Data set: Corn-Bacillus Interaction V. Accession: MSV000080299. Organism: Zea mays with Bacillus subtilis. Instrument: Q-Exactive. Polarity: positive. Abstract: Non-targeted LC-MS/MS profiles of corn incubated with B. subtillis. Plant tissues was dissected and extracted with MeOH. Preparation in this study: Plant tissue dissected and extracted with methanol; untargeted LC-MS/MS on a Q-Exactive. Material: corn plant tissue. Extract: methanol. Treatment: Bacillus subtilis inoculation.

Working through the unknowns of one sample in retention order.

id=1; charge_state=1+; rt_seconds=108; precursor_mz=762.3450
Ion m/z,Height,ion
762.3442,0.30,precursor
600.2916,0.06,C31H42N3O9+
454.2545,0.07,C22H36N3O7+
436.2440,0.05,C22H34N3O6+
366.1544,0.05,C18H24NO7+
274.1909,0.05,C16H24N3O+
204.1019,0.34,C12H14NO2+
148.0473,0.10,
147.0440,1.00,C9H7O2+
119.0491,0.06,C8H7O+
$$$$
Ion C37H52N3O14+, likely [M+H]+ of C37H51N3O14; structure open. Confidence 0.86.
Ranked candidates for C37H51N3O14 [M+H]+: O=C(C=Cc1ccc(OC2OC(CO)C(O)C(O)C2O)cc1)NCCCCNCCCNC(=O)C=Cc1ccc(OC2OC(CO)C(O)C(O)C2O)cc1 (in silico): 13% | other: 87%

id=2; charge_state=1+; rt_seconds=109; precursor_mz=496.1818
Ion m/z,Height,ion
212.1033,0.16,C11H16O4+•
211.0965,1.00,C11H15O4+
194.0893,0.10,
193.0859,0.66,C11H13O3+
182.0896,0.08,
181.0858,0.69,C10H13O3+
167.0703,0.62,C9H11O3+
161.0597,0.71,C10H9O2+
149.0599,0.23,C9H9O2+
133.0649,0.11,C9H9O+
$$$$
Tentative composition C23H30NO11+. Confidence 0.81.

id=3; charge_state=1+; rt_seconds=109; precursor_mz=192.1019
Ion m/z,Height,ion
192.1018,1.00,precursor
166.0499,0.08,
161.0597,0.03,C10H9O2+ loss of CH5N
150.0915,0.02,C9H12NO+ loss of C2H2O
149.0471,0.02,C8H7NO2+•
135.0439,0.02,C8H7O2+ loss of C3H7N
133.0647,0.02,C9H9O+ loss of C2H5NO
110.0600,0.07,C6H8NO+ loss of C5H6O
105.0699,0.02,C8H9+ loss of C3H5NO2
95.0491,0.03,C6H7O+ loss of C5H7NO
$$$$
Ion formula C11H14NO2+; adduct and structure open. Confidence 0.95.

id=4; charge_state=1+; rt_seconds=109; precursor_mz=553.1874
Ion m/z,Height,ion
213.0586,0.05,
212.0553,0.45,C9H10NO5+
195.0482,0.12,
194.0447,1.00,C9H8NO4+
167.0534,0.08,
166.0499,0.84,C8H8NO3+
145.0495,0.06,C6H9O4+
138.0550,0.04,
127.0389,0.03,
85.0285,0.09,C4H5O2+
$$$$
[M+NH4]+ of C21H29NO15; a weak lead is DIBOA dihexose, COc1ccc2c(c1)OC(OC1OC(CO)C(O)C(OC3OC(CO)C(O)C(O)C3O)C1O)C(=O)N2O or something close to it. Class: Benzoxazines. Confidence 0.53.
Ranked candidates for C21H29NO15 [M+NH4]+: DIBOA dihexose, COc1ccc2c(c1)OC(OC1OC(CO)C(O)C(OC3OC(CO)C(O)C(O)C3O)C1O)C(=O)N2O: 26% | COc1ccc2c(c1)OC(OC1OC(CO)C(O)C(O)C1O)C(=O)N2OC1OC(CO)C(O)C(O)C1O: 13% | COc1ccc2c(c1)OC(OC1OC(COC3OC(CO)C(O)C(O)C3O)C(O)C(O)C1O)C(=O)N2O (in silico): 5% | COc1ccc2c(c1)OC(OC1OC(CO)C(OC3OC(CO)C(O)C(O)C3O)C(O)C1O)C(=O)N2O (in silico): 3% | DIMBOA + O-Hex-Hex, COc1ccc2c(c1)OC(OC1OC(CO)C(O)C(O)C1OC1OC(CO)C(O)C(O)C1O)C(=O)N2O (in silico): 3% | other: 50%

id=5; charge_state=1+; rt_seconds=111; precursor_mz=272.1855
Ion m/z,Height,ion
272.1854,1.00,precursor
250.9427,0.05,
232.9285,0.08,
146.1177,0.05,C7H16NO2+
140.1435,0.10,C9H18N+
123.1168,0.27,C9H15+
115.0403,0.05,
86.0966,0.08,C5H12N+
84.0809,0.07,C5H10N+
81.0701,0.07,C6H9+
$$$$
Tentative composition C14H26NO4+. Confidence 0.51.
Ranked candidates for C14H25NO4 [M+H]+: CC1(C)CC(OC(=O)CCCC(=O)O)CC(C)(C)N1: 19% | COC(=O)CCC(=O)OC1CC(C)(C)NC(C)(C)C1: 14% | CC(CC(=O)OC1CC(C)(C)NC(C)(C)C1)C(=O)O: 4% | other: 63%

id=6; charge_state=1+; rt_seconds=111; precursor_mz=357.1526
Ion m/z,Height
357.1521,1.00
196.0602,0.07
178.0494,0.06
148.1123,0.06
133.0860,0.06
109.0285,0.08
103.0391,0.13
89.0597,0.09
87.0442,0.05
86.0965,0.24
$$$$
Fragments with one fitting formula: 148.1123 C10H14N+, 103.0391 C4H7O3+, 89.0597 C4H9O2+, 87.0442 C4H7O2+, 86.0965 C5H12N+. Often a marker: 89.0597 (polyethylene glycol unit), 86.0965 (leucine or isoleucine immonium); isomers are possible.

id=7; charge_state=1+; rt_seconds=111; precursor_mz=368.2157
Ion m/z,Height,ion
368.2158,1.00,precursor
350.2052,0.08,C16H29N3NaO4+ loss of H2O
324.1886,0.05,C14H27N3NaO4+ loss of C2H4O
207.0651,0.17,
177.0550,0.05,C10H9O3+
175.0392,0.07,C10H7O3+
162.0550,0.06,C9H8NO2+
136.0776,0.04,
85.0293,0.04,C4H5O2+
83.0493,0.05,C5H7O+
$$$$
Ion C16H31N3NaO5+, likely [M+Na]+ of C16H31N3O5; structure open. This ion alone may not settle the call. Confidence 0.87.

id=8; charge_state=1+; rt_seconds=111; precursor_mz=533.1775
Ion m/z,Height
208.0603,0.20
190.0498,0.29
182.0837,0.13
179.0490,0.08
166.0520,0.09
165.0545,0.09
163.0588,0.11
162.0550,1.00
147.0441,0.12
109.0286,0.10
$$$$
Fragments with one fitting formula: 109.0286 C6H5O2+.

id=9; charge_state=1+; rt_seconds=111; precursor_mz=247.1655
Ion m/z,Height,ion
247.1656,0.19,precursor
187.1441,0.22,C9H19N2O2+ loss of C2H4O2
164.0164,0.26,
160.0370,0.12,
146.1176,1.00,C7H16NO2+
127.0391,0.12,C6H7O3+
124.0870,0.34,
105.0335,0.12,C7H5O+
86.0965,0.51,C5H12N+
85.0285,0.12,C4H5O2+
$$$$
Tentative composition C11H23N2O4+. Class: Carboxylic acids and derivatives. Confidence 0.59.

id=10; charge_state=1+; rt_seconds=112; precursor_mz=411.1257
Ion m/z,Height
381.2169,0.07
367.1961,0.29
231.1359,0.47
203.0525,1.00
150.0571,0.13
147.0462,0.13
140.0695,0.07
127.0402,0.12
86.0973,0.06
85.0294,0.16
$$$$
Fragments with one fitting formula: 86.0973 C5H12N+, 85.0294 C4H5O2+.

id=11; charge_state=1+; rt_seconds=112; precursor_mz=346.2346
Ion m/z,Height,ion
213.1600,0.15,C11H21N2O2+
199.1804,0.20,C11H23N2O+
187.1077,0.17,C8H15N2O3+
185.1648,0.43,C10H21N2O+
145.0496,0.21,C6H9O4+
134.0810,0.28,C5H12NO3+
127.0405,0.13,
121.0648,0.39,C8H9O+
86.0965,1.00,C5H12N+
85.0285,0.41,C4H5O2+
$$$$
Ion C16H32N3O5+, likely [M+H]+ of C16H31N3O5; structure open. A better scan would help confirm this. Confidence 0.77.

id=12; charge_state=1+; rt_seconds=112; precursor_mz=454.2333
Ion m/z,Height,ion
454.2339,1.00,precursor
438.2112,0.30,
437.2173,0.65,
436.2231,0.27,C25H30N3O4+ loss of H2O
383.1680,0.19,
244.0965,0.55,C14H14NO3+
199.0756,0.50,C13H11O2+
195.0145,0.16,
162.0550,0.26,C9H8NO2+
127.0406,0.17,
$$$$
Tentative composition C25H32N3O5+. A better scan would help confirm this. Confidence 0.78.

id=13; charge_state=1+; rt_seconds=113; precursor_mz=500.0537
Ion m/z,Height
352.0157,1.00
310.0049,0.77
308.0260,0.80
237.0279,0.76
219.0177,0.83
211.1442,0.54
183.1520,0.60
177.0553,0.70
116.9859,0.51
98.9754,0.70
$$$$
Probably not a sample metabolite as such: calcium adduct ion, CaC18H22NO11S+. Confidence 0.54.

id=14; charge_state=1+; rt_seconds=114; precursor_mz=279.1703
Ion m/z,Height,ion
279.1699,0.17,precursor
262.1437,0.01,
221.0811,0.01,
178.0580,0.13,
177.0547,1.00,C10H9O3+ feruloyl acylium
146.0318,0.02,
145.0284,0.18,C9H5O2+
117.0334,0.01,
103.1230,0.03,
86.0965,0.02,
$$$$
Likely Feruloylcadaverine, COc1cc(C=CC(=O)NCCCCCN)ccc1O (C15H22N2O3, [M+H]+). Class: Cinnamic acids and derivatives. Confidence 0.72.
Ranked candidates for C15H22N2O3 [M+H]+: Feruloylcadaverine, COc1cc(C=CC(=O)NCCCCCN)ccc1O: 72% | other: 28%

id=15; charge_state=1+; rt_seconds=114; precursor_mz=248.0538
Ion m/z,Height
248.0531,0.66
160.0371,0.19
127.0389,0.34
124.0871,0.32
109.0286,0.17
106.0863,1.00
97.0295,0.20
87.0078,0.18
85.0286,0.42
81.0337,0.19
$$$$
Tentative composition C10H11NNaO5+. This ion alone may not settle the call.

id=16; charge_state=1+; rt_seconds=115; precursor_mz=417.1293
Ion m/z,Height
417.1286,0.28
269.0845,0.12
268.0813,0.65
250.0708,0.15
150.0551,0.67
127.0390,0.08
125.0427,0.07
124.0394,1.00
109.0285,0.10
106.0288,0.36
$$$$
Tentative formulas, best first: C20H21N2O8+, score 0.63. Top candidate: [M+H]+ of C20H20N2O8. Under C20H21N2O8+: peaks explained: 268.0813 C12H14NO6+, 250.0708 C12H12NO5+, 150.0551 C8H8NO2+, 127.0390 C6H7O3+, 124.0394 C6H6NO2+, 109.0285 C6H5O2+, 106.0288 C6H4NO+.

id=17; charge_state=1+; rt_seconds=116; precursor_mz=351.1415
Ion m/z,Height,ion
351.1417,0.37,precursor
177.1122,0.18,C8H17O4+
173.1172,0.13,C9H17O3+
162.0548,0.06,
159.1017,1.00,C8H15O3+
155.1068,0.10,C9H15O2+
141.0182,0.13,C6H5O4+
103.0754,0.05,C5H11O2+
85.0649,0.46,C5H9O+
85.0285,0.05,C4H5O2+
$$$$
Tentative composition C16H24NaO7+. Confidence 0.64.

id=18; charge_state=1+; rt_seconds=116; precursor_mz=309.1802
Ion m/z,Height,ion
309.1801,1.00,precursor
251.0911,0.15,
222.1123,0.06,C12H16NO3+ loss of C4H9NO
190.0862,0.05,C11H12NO2+
177.0546,0.12,C10H9O3+
162.0913,0.18,C10H12NO+
147.0440,0.11,C9H7O2+
136.0757,0.15,C8H10NO+
136.0394,0.05,C7H6NO2+
86.0965,0.07,C5H12N+
$$$$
Tentative composition C16H25N2O4+. A better scan would help confirm this. Confidence 0.51.

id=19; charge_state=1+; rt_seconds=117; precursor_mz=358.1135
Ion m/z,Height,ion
196.0604,0.07,C9H10NO4+
179.0533,0.12,
178.0498,1.00,C9H8NO3+
151.0586,0.02,
150.0550,0.21,C8H8NO2+
145.0495,0.01,
127.0389,0.02,
122.0600,0.01,
97.0285,0.01,
85.0285,0.02,
$$$$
Likely HMBOA + O-Hex, COc1ccc2c(c1)OC(OC1OC(CO)C(O)C(O)C1O)C(=O)N2 or a close isomer (C15H19NO9, [M+H]+). Confidence 0.75.
Ranked candidates for C15H19NO9 [M+H]+: HMBOA + O-Hex, COc1ccc2c(c1)OC(OC1OC(CO)C(O)C(O)C1O)C(=O)N2: 75% | COc1ccc2c(c1)OC(C1OC(CO)C(O)C(O)C1O)C(=O)N2O: 3% | other: 22%

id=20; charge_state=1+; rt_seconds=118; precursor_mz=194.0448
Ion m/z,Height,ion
194.0447,1.00,precursor
178.0498,0.34,
166.0498,0.78,C8H8NO3+ loss of CO
161.0597,0.33,
150.0550,0.23,C8H8NO2+ loss of CO2
149.0471,0.19,C8H7NO2+•
133.0647,0.23,
110.0600,0.62,C6H8NO+ loss of C3O3
105.0699,0.19,
95.0491,0.25,C6H7O+ loss of C3HNO3
$$$$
Ion formula C9H8NO4+; adduct and structure open. Confidence 1.00.
Ranked candidates: DIMBOA, COc1ccc2c(c1)OC(O)C(=O)N2O as [M+H-H2O]+: 30% | COc1ccc2c(c1)N(O)C(=O)C2=O as [M+H]+: 5% | other: 65%

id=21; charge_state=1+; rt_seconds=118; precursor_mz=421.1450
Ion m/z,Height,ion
242.0658,0.16,C10H12NO6+
225.0592,0.15,
224.0554,1.00,C10H10NO5+
197.0638,0.08,
196.0604,0.70,C9H10NO4+
181.0369,0.15,C8H7NO4+•
179.0575,0.03,
153.0544,0.07,C8H9O3+
137.0471,0.07,
85.0285,0.02,
$$$$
Likely COc1ccc2c(c1OC)OC(OC1OC(CO)C(O)C(O)C1O)C(=O)N2O or a close isomer (C16H21NO11, [M+NH4]+). Confidence 0.72.
Ranked candidates for C16H21NO11 [M+NH4]+: COc1ccc2c(c1OC)OC(OC1OC(CO)C(O)C(O)C1O)C(=O)N2O: 72% | other: 28%

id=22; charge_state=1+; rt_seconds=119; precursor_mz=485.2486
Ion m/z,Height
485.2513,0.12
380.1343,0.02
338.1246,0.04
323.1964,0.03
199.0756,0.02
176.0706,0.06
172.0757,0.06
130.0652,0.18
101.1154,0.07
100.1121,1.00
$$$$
Fragments with one fitting formula: 130.0652 C9H8N+, 100.1121 C6H14N+. Often a marker: 130.0652 (indole methylene); isomers are possible. Tentative formulas, best first: C23H37N2O9+, score 0.29.

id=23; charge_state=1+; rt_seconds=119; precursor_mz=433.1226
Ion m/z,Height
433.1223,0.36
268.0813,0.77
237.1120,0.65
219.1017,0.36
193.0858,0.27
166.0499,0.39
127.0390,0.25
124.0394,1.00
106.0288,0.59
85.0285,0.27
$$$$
Fragments with one fitting formula: 85.0285 C4H5O2+. Tentative formulas, best first: C20H21N2O9+, score 0.10.

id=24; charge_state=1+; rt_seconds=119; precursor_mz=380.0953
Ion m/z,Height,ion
380.0955,1.00,precursor
218.1388,0.03,
218.0424,0.16,C9H9NNaO4+
185.0423,0.06,C6H10NaO5+
172.1358,0.04,
172.0758,0.03,C11H10NO+
162.0764,0.03,C6H12NO4+
139.1118,0.03,C9H15O+
86.0966,0.04,C5H12N+
85.0285,0.02,C4H5O2+
$$$$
Tentative composition C15H19NNaO9+. Confidence 0.73.

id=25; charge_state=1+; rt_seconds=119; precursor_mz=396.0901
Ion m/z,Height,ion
396.0896,0.11,precursor
379.0868,0.05,
232.0507,0.04,
231.0475,0.41,C7H12NaO7+
215.0677,0.05,C11H12NaO3+
203.0525,0.19,C6H12NaO6+
186.0456,0.09,
185.0420,1.00,C6H10NaO5+
161.0618,0.05,
161.0467,0.03,
$$$$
Likely DIMBOA + O-Hex, COc1ccc2c(c1)OC(OC1OC(CO)C(O)C(O)C1O)C(=O)N2O or a close isomer (C15H19NO10, [M+Na]+). Confidence 0.84.
Ranked candidates for C15H19NO10 [M+Na]+: DIMBOA + O-Hex, COc1ccc2c(c1)OC(OC1OC(CO)C(O)C(O)C1O)C(=O)N2O: 84% | other: 16%

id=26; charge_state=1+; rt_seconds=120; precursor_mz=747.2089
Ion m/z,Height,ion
213.0587,0.04,
212.0553,0.36,C9H10NO5+
195.0483,0.11,
194.0448,1.00,C9H8NO4+
167.0534,0.08,
166.0499,0.92,C8H8NO3+
138.0550,0.04,C7H8NO2+
123.0440,0.04,
110.0600,0.04,C6H8NO+
95.0491,0.03,
$$$$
Tentative composition C30H39N2O20+. Class: Organooxygen compounds. Confidence 0.88.
Ranked candidates for C15H19NO10 [2M+H]+: DIMBOA + O-Hex, COc1ccc2c(c1)OC(OC1OC(CO)C(O)C(O)C1O)C(=O)N2O: 30% | other: 70%

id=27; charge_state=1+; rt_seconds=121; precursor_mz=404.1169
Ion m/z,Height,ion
225.0588,0.14,
224.0554,1.00,C10H10NO5+
207.0658,0.07,C11H11O4+
197.0638,0.09,
196.0604,0.77,C9H10NO4+
193.0858,0.06,C11H13O3+
181.0369,0.21,C8H7NO4+•
179.0576,0.05,
153.0548,0.10,C8H9O3+
137.0472,0.13,C7H7NO2+•
$$$$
[M+H]+ of C16H21NO11; a weak lead is COc1ccc2c(c1OC)OC(OC1OC(CO)C(O)C(O)C1O)C(=O)N2O or something close to it. Class: Organooxygen compounds. Confidence 0.58.
Ranked candidates for C16H21NO11 [M+H]+: COc1ccc2c(c1OC)OC(OC1OC(CO)C(O)C(O)C1O)C(=O)N2O: 58% | COc1cc2c(cc1OC)N(O)C(=O)C(OC1OC(CO)C(O)C(O)C1O)O2 (in silico): 3% | other: 39%

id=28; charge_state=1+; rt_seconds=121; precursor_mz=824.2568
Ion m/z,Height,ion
447.3460,0.02,
243.0692,0.06,
242.0658,0.49,C10H12NO6+
225.0592,0.13,
224.0555,1.00,C10H10NO5+
197.0638,0.06,
196.0604,0.61,C9H10NO4+
181.0369,0.11,C8H7NO4+•
153.0545,0.05,C8H9O3+
137.0472,0.03,
$$$$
Ion C32H46N3O22+, likely [2M+NH4]+ of C16H21NO11; structure open. Class: Organooxygen compounds. This ion alone may not settle the call. Confidence 0.88.

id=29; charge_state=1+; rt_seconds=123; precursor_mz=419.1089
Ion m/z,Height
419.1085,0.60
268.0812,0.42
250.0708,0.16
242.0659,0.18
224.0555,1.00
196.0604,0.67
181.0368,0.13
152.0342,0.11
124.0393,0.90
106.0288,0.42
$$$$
Tentative formulas, best first: C19H19N2O9+, score 0.66; C20H23N2O4S2+, score 0.08. Top candidate: [M+H]+ of C19H18N2O9. Under C19H19N2O9+: assigned ions: 268.0812 C12H14NO6+, 250.0708 C12H12NO5+, 242.0659 C10H12NO6+, 224.0555 C10H10NO5+, 196.0604 C9H10NO4+, 152.0342 C7H6NO3+, 124.0393 C6H6NO2+, 106.0288 C6H4NO+.

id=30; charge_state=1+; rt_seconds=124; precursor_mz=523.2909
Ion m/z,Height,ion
523.2916,1.00,precursor
295.0959,0.21,C18H15O4+
281.0800,0.23,C17H13O4+
194.0448,0.30,C9H8NO4+
177.0546,0.45,C10H9O3+
166.0500,0.23,C8H8NO3+
155.1180,0.23,C8H15N2O+
129.1387,0.22,C7H17N2+
112.1122,0.20,C7H14N+
98.0965,0.22,C6H12N+
$$$$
Ion C29H39N4O5+, likely [M+H]+ of C29H38N4O5; structure open. A better scan would help confirm this. Confidence 0.79.
Ranked candidates for C29H38N4O5 [M+H]+: Ephedradine B, COc1cc(C2Oc3ccc4cc3C2C(=O)N2CCCCNCCCNC4CC(O)=NCCC2)ccc1O: 8% | COc1cc2cc3c1OC(c1ccc(O)cc1)C3C(=O)N1CCCCNCCCNC2CC(=O)NCCC1: 4% | COc1ccc(C2Oc3c(O)cc4cc3C2C(=O)N2CCCCNCCCNC4CC(=O)NCCC2)cc1 (in silico): 4% | other: 84%
